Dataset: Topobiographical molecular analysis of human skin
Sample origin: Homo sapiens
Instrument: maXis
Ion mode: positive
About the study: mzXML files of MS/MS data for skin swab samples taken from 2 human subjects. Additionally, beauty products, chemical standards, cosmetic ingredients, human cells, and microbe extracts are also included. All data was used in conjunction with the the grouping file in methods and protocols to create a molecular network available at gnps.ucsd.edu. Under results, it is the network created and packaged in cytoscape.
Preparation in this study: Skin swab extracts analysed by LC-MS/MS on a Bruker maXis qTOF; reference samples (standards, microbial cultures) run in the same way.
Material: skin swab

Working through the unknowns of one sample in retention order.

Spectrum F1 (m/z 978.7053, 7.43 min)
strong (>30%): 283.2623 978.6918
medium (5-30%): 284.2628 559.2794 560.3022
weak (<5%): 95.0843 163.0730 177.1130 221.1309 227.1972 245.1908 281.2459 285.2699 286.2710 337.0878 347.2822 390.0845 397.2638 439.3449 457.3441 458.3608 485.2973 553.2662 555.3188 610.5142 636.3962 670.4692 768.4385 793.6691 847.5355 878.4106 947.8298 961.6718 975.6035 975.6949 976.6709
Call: Tentatively the lipid PI 43:2 (C52H97O13P, [M+NH4]+). A better scan would help confirm this. (p = 0.68).
Peak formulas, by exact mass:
- 978.6918 precursor
- 961.6718 C52H98O13P+ (loss of NH3)
- 610.5142 C33H73NO6P+
- 559.2794 C24H48O12P+
- 458.3608 C29H48NO3+
- 286.2710 C17H36NO2+
- 283.2623 C18H35O2+
- 245.1908 C17H25O+
- 227.1972 C14H27O2+
- 163.0730 C10H11O2+
- 95.0843 C7H11+

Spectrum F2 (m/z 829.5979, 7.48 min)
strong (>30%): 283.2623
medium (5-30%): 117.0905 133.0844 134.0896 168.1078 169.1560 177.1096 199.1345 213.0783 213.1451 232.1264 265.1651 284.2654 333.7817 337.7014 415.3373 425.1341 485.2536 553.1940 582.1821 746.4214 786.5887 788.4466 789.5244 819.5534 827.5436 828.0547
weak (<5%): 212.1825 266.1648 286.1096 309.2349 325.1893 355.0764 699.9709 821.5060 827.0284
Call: Tentative composition C46H86O10P+. This ion alone may not settle the call. (p = 0.63).
Peak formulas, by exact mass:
- 485.2536 C21H42O10P+
- 325.1893 C18H30O3P+
- 283.2623 C18H35O2+
- 265.1651 C12H25O6+
- 213.1451 C12H21O3+
- 169.1560 C11H21O+
- 117.0905 C6H13O2+

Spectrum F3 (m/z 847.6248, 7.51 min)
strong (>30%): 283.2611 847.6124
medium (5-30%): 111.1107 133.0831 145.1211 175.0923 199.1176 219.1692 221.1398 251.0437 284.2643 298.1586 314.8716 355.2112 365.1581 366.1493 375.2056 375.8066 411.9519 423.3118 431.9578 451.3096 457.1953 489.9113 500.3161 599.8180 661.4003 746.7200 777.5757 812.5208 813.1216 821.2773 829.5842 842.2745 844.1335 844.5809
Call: Tentative composition C46H89NO10P+.
